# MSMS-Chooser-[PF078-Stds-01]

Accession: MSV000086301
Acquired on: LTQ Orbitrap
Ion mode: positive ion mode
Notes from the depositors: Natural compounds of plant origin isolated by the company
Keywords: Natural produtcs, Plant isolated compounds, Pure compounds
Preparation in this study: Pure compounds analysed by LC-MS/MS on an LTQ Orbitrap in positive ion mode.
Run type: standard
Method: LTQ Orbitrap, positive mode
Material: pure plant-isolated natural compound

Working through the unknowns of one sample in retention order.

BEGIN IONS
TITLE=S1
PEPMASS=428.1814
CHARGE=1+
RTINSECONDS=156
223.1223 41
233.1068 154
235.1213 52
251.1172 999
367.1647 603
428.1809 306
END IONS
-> Formula candidates: C22H26N3O6+, score 0.63. The first would be C22H25N3O6 as [M+H]+. Assuming C22H26N3O6+: assigned ions: 367.1647 C21H23N2O4+, 251.1172 C16H15N2O+, 235.1213 C16H15N2+, 233.1068 C16H13N2+, 223.1223 C15H15N2+.

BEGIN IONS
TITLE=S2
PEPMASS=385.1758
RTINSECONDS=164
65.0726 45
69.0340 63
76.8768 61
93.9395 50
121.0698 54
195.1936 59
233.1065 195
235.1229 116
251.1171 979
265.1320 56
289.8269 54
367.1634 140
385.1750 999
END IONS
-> Best ion formula, uncertain: C21H25N2O5+.
Peak formulas, by exact mass: 385.1750 precursor | 367.1634 C21H23N2O4+ (H2O lost) | 265.1320 C17H17N2O+ (C4H8O4 lost) | 251.1171 C16H15N2O+ (C5H10O4 lost) | 235.1229 C16H15N2+ (C5H10O5 lost) | 233.1065 C16H13N2+ (C5H12O5 lost) | 69.0340 C4H5O+

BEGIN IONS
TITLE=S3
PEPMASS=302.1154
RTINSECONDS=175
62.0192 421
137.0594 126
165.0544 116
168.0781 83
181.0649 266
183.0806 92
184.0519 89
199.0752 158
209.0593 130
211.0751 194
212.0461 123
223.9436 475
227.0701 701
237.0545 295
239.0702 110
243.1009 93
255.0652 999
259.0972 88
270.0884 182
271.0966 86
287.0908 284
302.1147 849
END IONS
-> Likely calcium adduct ion: CaC10H27O5Cl+.

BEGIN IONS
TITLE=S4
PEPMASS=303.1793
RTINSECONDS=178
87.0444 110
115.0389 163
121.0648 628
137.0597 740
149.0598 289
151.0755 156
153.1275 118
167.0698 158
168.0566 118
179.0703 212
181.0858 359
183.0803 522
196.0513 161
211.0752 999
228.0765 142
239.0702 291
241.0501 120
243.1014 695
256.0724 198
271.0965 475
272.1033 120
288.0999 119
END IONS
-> Likely calcium adduct ion: CaC10H30N3O3Na+.

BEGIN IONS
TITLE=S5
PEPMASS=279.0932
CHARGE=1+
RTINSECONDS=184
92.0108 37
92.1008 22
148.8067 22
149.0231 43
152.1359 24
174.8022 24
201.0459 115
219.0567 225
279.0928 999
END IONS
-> Best ion formula, uncertain: C18H16OP+.

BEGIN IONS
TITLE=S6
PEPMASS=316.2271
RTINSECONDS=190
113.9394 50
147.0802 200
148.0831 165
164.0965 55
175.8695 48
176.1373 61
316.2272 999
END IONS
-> Best ion formula, uncertain: C20H30NO2+.

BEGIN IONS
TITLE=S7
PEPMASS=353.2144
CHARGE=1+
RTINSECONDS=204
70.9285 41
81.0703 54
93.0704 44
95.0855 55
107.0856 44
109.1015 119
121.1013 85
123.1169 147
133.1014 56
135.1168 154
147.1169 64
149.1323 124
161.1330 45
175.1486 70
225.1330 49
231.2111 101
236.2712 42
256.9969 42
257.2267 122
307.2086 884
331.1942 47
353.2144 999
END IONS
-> C20H33O3S+; most likely C20H32O3S as [M+H]+. No structure assigned.
Peak formulas, by exact mass: 353.2144 precursor | 307.2086 C19H31OS+ (CH2O2 lost) | 257.2267 C19H29+ (CH4O3S lost) | 231.2111 C17H27+ (C3H6O3S lost) | 175.1486 C13H19+ (C7H14O3S lost) | 161.1330 C12H17+ (C8H16O3S lost) | 149.1323 C11H17+ | 147.1169 C11H15+ | 135.1168 C10H15+ | 133.1014 C10H13+ | 123.1169 C9H15+ | 121.1013 C9H13+ | 109.1015 C8H13+ | 107.0856 C8H11+ | 95.0855 C7H11+ | 93.0704 C7H9+ | 81.0703 C6H9+

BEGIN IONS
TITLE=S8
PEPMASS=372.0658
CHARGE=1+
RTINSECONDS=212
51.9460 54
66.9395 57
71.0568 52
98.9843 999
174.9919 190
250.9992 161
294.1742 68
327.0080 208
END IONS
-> Precursor loses C2H7N to 327.0080. Formula candidates: C9H20NNaO11P+, score 0.11.

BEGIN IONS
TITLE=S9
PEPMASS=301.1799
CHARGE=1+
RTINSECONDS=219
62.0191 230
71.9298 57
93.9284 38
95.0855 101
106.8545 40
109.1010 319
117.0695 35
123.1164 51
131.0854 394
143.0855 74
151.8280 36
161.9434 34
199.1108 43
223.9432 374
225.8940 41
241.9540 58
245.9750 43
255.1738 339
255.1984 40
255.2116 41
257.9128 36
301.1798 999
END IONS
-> Best ion formula, uncertain: C19H25O3+.
Peak formulas, by exact mass: 301.1798 precursor | 255.1738 C18H23O+ (CH2O2 lost) | 199.1108 C14H15O+ (C5H10O2 lost) | 143.0855 C11H11+ (C8H14O3 lost) | 131.0854 C10H11+ (C9H14O3 lost) | 123.1164 C9H15+ (C10H10O3 lost) | 117.0695 C9H9+ (C10H16O3 lost) | 109.1010 C8H13+ (C11H12O3 lost) | 95.0855 C7H11+

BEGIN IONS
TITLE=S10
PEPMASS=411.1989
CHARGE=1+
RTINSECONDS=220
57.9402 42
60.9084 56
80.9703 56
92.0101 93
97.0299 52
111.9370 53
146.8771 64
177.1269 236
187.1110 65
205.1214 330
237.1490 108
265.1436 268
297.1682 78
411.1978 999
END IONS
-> Formula candidates: C19H32NaO8+, score 0.25.

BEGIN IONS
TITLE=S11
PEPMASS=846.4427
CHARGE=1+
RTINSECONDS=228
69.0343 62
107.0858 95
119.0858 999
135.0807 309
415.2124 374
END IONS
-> Fragments with one fitting formula: 135.0807 C9H11O+, 119.0858 C9H11+, 107.0858 C8H11+, 69.0343 C4H5O+.

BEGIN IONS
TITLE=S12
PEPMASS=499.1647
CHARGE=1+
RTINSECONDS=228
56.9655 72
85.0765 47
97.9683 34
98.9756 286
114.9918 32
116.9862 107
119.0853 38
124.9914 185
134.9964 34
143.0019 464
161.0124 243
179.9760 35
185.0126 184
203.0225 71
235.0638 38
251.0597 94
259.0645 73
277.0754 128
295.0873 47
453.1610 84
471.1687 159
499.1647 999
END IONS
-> Precursor loses CO to 471.1687, CH2O2 to 453.1610. Fragments with one fitting formula: 119.0853 C9H11+, 85.0765 C4H9N2+.

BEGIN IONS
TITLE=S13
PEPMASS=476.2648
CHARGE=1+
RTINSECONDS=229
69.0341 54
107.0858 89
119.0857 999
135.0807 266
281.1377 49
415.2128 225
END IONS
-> Formula candidates: C26H38NO7+, score 0.50. Assuming C26H38NO7+: fragments: 415.2128 C24H31O6+, 281.1377 C15H21O5+, 135.0807 C9H11O+, 119.0857 C9H11+, 107.0858 C8H11+, 69.0341 C4H5O+.

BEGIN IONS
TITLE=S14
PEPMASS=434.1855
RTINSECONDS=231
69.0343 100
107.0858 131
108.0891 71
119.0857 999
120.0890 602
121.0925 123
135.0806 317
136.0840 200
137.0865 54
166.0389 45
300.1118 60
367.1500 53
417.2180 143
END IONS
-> Fragments with one fitting formula: 119.0857 C9H11+, 107.0858 C8H11+, 69.0343 C4H5O+.

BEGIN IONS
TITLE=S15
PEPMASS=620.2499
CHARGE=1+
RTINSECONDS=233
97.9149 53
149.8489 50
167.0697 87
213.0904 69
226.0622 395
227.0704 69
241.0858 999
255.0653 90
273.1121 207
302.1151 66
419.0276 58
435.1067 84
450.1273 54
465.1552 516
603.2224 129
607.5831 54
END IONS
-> Precursor loses NH3 to 603.2224. Formula candidates: C34H38NO10+, score 0.22.

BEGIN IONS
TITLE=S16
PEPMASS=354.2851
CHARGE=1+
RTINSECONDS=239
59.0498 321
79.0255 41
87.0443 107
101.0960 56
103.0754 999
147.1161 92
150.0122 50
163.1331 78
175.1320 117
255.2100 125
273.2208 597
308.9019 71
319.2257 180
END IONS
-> C17H40NO6+; most likely C17H36O6 as [M+NH4]+. No structure assigned.
Peak formulas, by exact mass: 175.1320 C9H19O3+ (C8H21NO3 lost) | 163.1331 C8H19O3+ (C9H21NO3 lost) | 147.1161 C11H15+ | 103.0754 C5H11O2+ | 101.0960 C6H13O+ | 87.0443 C4H7O2+ | 59.0498 C3H7O+
Ranked candidates for C17H36O6 [M+NH4]+: 0.48 CCCCOCCOCCOCOCCOCCOCCCC | 0.12 CC(C)COCCOCCOCOCCOCCOCC(C)C | 0.40 something else

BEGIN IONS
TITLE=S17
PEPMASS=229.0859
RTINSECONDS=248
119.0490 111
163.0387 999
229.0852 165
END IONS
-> C14H13O3+; most likely C14H12O3 as [M+H]+. No structure assigned. Likely class: Coumarins and derivatives.
Peak formulas, by exact mass: 229.0852 precursor | 163.0387 C9H7O3+ (C5H6 lost) | 119.0490 C8H7O+ (C6H6O2 lost)
Ranked candidates for C14H12O3 [M+H]+: 0.09 7-(2-methylbut-3-yn-2-yloxy)chromen-2-one, C#CC(C)(C)Oc1ccc2ccc(=O)oc2c1 | 0.05 7-(3-methylbuta-1,2-dienoxy)chromen-2-one, CC(C)=C=COc1ccc2ccc(=O)oc2c1 | 0.86 something else

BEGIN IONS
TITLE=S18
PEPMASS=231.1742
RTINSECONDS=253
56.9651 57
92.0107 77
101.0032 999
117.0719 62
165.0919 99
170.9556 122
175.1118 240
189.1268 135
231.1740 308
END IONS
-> Precursor loses C3H6 to 189.1268, C4H8 to 175.1118.

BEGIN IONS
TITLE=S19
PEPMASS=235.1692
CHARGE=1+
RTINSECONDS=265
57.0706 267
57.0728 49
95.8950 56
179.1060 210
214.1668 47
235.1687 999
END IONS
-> [M+H]+ of C15H22O2; a weak lead is 3,5-Ditert-butyl-4-hydroxybenzaldehyde, CC(C)(C)c1cc(C=O)cc(C(C)(C)C)c1O or something close to it.
Peak formulas, by exact mass: 235.1687 precursor | 179.1060 C11H15O2+ (C4H8 lost) | 57.0706 C4H9+ (C11H14O2 lost)
Ranked candidates for C15H22O2 [M+H]+: 0.43 3,5-Ditert-butyl-4-hydroxybenzaldehyde, CC(C)(C)c1cc(C=O)cc(C(C)(C)C)c1O | 0.06 3,5-Di-tert-butylsalicylaldehyde, CC(C)(C)c1cc(C=O)c(O)c(C(C)(C)C)c1 | 0.51 something else

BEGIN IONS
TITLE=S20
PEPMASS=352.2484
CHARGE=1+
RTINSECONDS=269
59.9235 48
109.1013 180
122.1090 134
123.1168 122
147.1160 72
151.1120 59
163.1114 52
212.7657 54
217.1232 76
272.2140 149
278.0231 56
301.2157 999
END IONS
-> C20H34NO4+; most likely C20H30O4 as [M+NH4]+. No structure assigned.

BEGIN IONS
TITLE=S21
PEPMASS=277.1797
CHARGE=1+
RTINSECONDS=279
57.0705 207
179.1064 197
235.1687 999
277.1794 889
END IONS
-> [M+H]+ of C17H24O3; a weak lead is (2,6-ditert-butyl-4-formylphenyl) acetate, CC(=O)Oc1c(C(C)(C)C)cc(C=O)cc1C(C)(C)C or something close to it.
Peak formulas, by exact mass: 277.1794 precursor | 235.1687 C15H23O2+ (C2H2O lost) | 179.1064 C11H15O2+ (C6H10O lost) | 57.0705 C4H9+
Ranked candidates for C17H24O3 [M+H]+: 0.38 (2,6-ditert-butyl-4-formylphenyl) acetate, CC(=O)Oc1c(C(C)(C)C)cc(C=O)cc1C(C)(C)C | 0.05 (2,4-ditert-butyl-6-formylphenyl) acetate, CC(=O)Oc1c(C=O)cc(C(C)(C)C)cc1C(C)(C)C | 0.03 (3,6-ditert-butyl-2-formylphenyl) acetate, CC(=O)Oc1c(C(C)(C)C)ccc(C(C)(C)C)c1C=O | 0.03 CC(=O)OC=C1C=C(C(C)(C)C)C(=O)C(C(C)(C)C)=C1 | 0.51 something else

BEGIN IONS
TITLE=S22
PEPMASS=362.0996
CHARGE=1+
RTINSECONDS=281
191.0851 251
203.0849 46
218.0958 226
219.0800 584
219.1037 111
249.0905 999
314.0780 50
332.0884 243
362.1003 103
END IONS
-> Precursor loses CH2O to 332.0884. Formula candidates: C17H20N3O2S2+, score 0.63; C19H17NNaO5+, score 0.14. The first would be C17H19N3O2S2 as [M+H]+. Assuming C17H20N3O2S2+: main product ions: 332.0884 C16H18N3OS2+, 314.0780 C16H16N3S2+, 219.0800 C16H11O+.
